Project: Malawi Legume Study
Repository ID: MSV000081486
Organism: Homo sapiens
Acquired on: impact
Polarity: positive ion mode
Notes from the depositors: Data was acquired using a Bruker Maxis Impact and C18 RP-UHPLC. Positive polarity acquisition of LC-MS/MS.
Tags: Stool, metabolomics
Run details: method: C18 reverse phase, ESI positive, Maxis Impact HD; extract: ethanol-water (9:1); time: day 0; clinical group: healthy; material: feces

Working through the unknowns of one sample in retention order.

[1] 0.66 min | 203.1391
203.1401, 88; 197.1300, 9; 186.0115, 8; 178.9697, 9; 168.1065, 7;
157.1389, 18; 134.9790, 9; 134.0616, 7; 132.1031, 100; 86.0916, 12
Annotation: Likely formula C9H18N2O3 ([M+H]+, ion C9H19N2O3+). Class: Carboxylic acids and derivatives. Estimated probability 0.87.
Candidates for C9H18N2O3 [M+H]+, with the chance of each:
Ala-Leu, CC(C)CC(NC(=O)C(C)N)C(=O)O, p=0.17
Ala-Ile, CCC(C)C(NC(=O)C(C)N)C(=O)O, p=0.09
other, p=0.74

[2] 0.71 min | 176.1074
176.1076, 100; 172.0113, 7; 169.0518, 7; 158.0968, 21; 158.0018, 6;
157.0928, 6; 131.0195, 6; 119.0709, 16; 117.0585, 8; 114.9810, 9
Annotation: Likely formula C11H13NO ([M+H]+, ion C11H14NO+).

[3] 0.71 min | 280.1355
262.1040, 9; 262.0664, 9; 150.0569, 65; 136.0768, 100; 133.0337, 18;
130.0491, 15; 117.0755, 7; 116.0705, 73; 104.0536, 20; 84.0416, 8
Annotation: Small ions: 136.0768 C8H10NO+, 116.0705 C5H10NO2+. Commonly read as 136.0768 (tyrosine immonium), though other structures fit.

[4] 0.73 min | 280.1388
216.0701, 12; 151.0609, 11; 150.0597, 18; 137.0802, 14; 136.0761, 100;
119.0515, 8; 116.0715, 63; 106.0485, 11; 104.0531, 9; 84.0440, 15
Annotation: Candidate ion formulas, none certain: C11H22NO7+ (52% of fragment height). Small ions: 116.0715 C5H10NO2+.

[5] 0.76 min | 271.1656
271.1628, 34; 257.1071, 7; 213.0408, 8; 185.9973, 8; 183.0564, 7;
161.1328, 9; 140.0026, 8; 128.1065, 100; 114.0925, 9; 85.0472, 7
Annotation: Likely formula C13H22N2O4 ([M+H]+, ion C13H23N2O4+). A better scan would help confirm this. Estimated probability 0.77.

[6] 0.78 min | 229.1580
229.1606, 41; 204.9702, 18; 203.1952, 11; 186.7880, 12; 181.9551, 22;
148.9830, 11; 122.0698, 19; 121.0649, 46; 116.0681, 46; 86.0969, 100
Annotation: No confident match or formula.

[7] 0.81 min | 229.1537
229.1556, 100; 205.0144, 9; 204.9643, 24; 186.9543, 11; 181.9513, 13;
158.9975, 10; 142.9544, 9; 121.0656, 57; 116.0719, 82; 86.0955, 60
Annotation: Likely formula C11H20N2O3 ([M+H]+, ion C11H21N2O3+). Class: Carboxylic acids and derivatives. A better scan would help confirm this. Estimated probability 0.86.
Candidates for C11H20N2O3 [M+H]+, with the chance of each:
H-Ile-Pro-OH, CCC(C)C(N)C(=O)N1CCCC1C(=O)O, p=0.08
Leucylproline, CC(C)CC(N)C(=O)N1CCCC1C(=O)O, p=0.06
other, p=0.86

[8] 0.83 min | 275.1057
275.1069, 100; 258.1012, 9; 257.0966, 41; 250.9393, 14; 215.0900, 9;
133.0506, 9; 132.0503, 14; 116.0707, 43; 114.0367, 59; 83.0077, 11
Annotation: Likely formula C11H18N2O4S ([M+H]+, ion C11H19N2O4S+). Class: Carboxylic acids and derivatives. A better scan would help confirm this. Estimated probability 0.89.

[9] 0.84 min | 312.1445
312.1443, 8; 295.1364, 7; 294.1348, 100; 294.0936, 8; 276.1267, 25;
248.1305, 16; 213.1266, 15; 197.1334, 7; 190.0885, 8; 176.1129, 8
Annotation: Ion formula probably C15H22NO6+. Estimated probability 0.57.

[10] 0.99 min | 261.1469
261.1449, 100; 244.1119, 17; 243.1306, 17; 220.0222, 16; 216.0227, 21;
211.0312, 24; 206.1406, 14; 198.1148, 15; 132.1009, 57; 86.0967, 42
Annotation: The ion is C11H21N2O5+. A better scan would help confirm this. Much of the strong signal is not assigned to this ion.

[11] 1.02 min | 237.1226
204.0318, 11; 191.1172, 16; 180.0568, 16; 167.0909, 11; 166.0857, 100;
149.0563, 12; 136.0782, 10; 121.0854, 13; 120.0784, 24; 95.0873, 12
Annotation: Assigned ions: 191.1172 C11H15N2O+, 166.0857 C9H12NO2+, 121.0854 C5H13O3+. Tentatively Ala-phe, CC(N)C(=O)NC(Cc1ccccc1)C(=O)O or a related isomer (C12H16N2O3, [M+H]+). Class: Carboxylic acids and derivatives. Estimated probability 0.58.
Candidates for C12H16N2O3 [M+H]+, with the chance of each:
Ala-phe, CC(N)C(=O)NC(Cc1ccccc1)C(=O)O, p=0.37
beta-Ala-Phe, NCCC(=O)NC(Cc1ccccc1)C(=O)O, p=0.11
other, p=0.52

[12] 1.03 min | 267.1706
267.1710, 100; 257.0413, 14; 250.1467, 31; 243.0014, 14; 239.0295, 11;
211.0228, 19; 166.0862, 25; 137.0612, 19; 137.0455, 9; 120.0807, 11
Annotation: Peaks explained: 166.0862 C9H12NO2+, 120.0807 C8H10N+. Ion formula probably C14H23N2O3+.

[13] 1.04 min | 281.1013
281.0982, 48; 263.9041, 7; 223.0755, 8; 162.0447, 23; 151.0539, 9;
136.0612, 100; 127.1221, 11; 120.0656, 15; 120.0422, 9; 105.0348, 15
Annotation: Likely formula C10H12N6O4 ([M+H]+, ion C10H13N6O4+). A better scan would help confirm this. Estimated probability 0.89.
Candidates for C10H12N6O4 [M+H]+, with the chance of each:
3-hydroxy-2-(7H-purin-6-ylcarbamoylamino)butanoic acid, CC(O)C(NC(=O)Nc1ncnc2nc[nH]c12)C(=O)O, p=0.30
5-(6-aminopurin-9-yl)-3,4-dihydroxyoxolane-2-carboxamide, NC(=O)C1OC(n2cnc3c(N)ncnc32)C(O)C1O, p=0.03
CC(O)C(NC(=O)Nc1ncnc2[nH]ncc12)C(=O)O, p=0.03
other, p=0.64

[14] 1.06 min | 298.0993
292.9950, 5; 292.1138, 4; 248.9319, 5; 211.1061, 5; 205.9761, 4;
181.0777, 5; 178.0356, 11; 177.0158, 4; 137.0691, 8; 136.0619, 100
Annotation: Likely formula C11H15N5O3S ([M+H]+, ion C11H16N5O3S+). A better scan would help confirm this. Estimated probability 0.85.

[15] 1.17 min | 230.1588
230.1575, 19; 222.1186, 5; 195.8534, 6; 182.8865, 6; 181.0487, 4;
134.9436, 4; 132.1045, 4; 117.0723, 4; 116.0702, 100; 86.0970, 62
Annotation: Likely formula C11H20N2O3 ([M+H]+, ion C11H21N2O3+). The selected precursor is its M+1 isotope peak. Estimated probability 0.76.

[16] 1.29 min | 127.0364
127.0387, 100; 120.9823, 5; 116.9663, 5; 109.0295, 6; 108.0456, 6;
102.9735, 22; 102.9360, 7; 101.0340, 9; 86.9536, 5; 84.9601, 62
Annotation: Reads as inorganic or metal-containing ion. Estimated probability 0.80.

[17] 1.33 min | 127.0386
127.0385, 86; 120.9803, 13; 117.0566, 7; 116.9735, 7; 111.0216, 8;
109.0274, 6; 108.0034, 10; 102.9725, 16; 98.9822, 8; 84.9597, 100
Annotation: Reads as inorganic or metal-containing ion. Estimated probability 0.80.

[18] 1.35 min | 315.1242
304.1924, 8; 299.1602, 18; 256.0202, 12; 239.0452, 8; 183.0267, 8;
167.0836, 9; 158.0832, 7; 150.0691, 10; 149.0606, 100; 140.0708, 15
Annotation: Tentatively Diethylene glycol dibenzoate, O=C(OCCOCCOC(=O)c1ccccc1)c1ccccc1 or a related isomer (C18H18O5, [M+H]+). A better scan would help confirm this. Estimated probability 0.53.
Candidates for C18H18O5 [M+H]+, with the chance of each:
Diethylene glycol dibenzoate, O=C(OCCOCCOC(=O)c1ccccc1)c1ccccc1, p=0.28
other, p=0.72

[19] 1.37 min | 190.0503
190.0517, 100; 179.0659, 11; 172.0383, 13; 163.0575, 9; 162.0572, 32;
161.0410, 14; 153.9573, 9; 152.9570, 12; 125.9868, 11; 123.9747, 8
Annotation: The ion is C10H8NO3+. A better scan would help confirm this.

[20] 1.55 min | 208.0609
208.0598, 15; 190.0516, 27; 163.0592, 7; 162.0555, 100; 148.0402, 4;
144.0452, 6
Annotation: Likely formula C10H9NO4 ([M+H]+, ion C10H10NO4+). A better scan would help confirm this. Estimated probability 0.91.

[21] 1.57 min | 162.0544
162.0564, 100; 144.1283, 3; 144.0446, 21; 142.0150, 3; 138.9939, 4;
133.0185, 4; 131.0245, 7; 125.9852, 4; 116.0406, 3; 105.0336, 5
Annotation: Ion formula probably C9H8NO2+. May be an in-source fragment.

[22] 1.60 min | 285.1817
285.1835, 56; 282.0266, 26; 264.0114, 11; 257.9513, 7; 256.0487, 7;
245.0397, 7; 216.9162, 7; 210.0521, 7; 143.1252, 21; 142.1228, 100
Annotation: Likely formula C14H24N2O4 ([M+H]+, ion C14H25N2O4+). Class: Carboxylic acids and derivatives. A better scan would help confirm this. Estimated probability 0.82.

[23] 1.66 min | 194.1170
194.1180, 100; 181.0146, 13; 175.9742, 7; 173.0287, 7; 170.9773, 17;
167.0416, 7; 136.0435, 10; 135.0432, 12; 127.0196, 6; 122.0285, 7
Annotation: The ion is C11H16NO2+. A better scan would help confirm this.

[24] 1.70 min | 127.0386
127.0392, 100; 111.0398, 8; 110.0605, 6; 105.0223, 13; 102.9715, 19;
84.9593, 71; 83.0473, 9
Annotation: Reads as inorganic or metal-containing ion. Estimated probability 0.80.

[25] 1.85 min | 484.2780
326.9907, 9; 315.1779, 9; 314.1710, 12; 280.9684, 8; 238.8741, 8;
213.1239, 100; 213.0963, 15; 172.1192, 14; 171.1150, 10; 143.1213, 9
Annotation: Likely formula C22H37N5O7 ([M+H]+, ion C22H38N5O7+). A better scan would help confirm this. Estimated probability 0.88.

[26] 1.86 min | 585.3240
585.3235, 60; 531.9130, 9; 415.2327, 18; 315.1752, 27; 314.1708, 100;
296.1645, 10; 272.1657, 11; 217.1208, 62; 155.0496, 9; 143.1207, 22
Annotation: Likely formula C26H44N6O9 ([M+H]+, ion C26H45N6O9+). Class: Polypeptides. A better scan would help confirm this. Estimated probability 0.90.
Candidates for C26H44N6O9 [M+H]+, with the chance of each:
CC(N)C(=O)NC(C(=O)NC(C(=O)N1CCCC1C(=O)N1CCCC1C(=O)NC(C(=O)O)C(C)O)C(C)O)C(C)C (in silico), p=0.12
other, p=0.88

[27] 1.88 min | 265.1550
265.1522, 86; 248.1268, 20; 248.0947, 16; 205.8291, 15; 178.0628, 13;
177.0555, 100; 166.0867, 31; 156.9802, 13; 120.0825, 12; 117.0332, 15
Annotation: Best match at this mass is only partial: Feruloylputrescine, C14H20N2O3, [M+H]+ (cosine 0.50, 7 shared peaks). Candidate ion formulas, none certain: C14H21N2O3+ (47% of fragment height). If right, neutral C14H20N2O3, [M+H]+. Assuming C14H21N2O3+: main product ions: 248.1268 C14H18NO3+, 177.0555 C10H9O3+, 166.0867 C9H12NO2+, 117.0332 C8H5O+.

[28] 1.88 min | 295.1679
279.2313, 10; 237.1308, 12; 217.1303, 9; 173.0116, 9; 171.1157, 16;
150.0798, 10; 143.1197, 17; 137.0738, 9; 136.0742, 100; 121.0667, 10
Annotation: Tentatively H-Tyr-Leu-OH, CC(C)CC(NC(=O)C(N)Cc1ccc(O)cc1)C(=O)O or a related isomer (C15H22N2O4, [M+H]+). Class: Carboxylic acids and derivatives. A better scan would help confirm this. Estimated probability 0.58.
Candidates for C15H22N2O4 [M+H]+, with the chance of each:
H-Tyr-Leu-OH, CC(C)CC(NC(=O)C(N)Cc1ccc(O)cc1)C(=O)O, p=0.18
H-Tyr-Ile-OH, CCC(C)C(NC(=O)C(N)Cc1ccc(O)cc1)C(=O)O, p=0.04
CCCCC(NC(=O)C(N)Cc1ccc(O)cc1)C(=O)O, p=0.03
other, p=0.75

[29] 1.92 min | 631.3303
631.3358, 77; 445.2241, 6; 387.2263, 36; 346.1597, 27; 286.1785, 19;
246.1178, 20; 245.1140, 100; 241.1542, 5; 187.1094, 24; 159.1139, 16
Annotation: Likely formula C27H46N6O11 ([M+H]+, ion C27H47N6O11+). Estimated probability 0.82.

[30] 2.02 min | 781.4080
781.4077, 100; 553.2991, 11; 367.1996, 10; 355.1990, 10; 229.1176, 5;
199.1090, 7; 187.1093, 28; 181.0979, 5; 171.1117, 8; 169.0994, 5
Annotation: Ion formula probably C35H57N8O12+. Estimated probability 0.59.
